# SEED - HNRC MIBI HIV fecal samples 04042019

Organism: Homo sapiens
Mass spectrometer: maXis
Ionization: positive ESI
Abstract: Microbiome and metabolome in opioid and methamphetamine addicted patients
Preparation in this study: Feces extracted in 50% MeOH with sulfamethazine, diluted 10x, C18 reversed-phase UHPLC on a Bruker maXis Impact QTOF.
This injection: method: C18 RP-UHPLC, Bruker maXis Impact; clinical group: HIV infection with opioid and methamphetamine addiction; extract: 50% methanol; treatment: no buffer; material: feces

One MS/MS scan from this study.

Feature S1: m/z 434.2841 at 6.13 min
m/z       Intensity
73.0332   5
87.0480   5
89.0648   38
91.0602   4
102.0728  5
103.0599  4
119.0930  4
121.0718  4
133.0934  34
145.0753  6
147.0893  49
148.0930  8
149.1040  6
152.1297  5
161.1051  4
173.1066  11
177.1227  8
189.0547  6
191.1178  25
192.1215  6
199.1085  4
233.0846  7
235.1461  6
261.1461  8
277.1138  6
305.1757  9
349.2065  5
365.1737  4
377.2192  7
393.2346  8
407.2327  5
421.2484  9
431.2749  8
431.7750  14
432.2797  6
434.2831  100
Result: By mass alone: 173.1066 C11H13N2+, 145.0753 C9H9N2+.
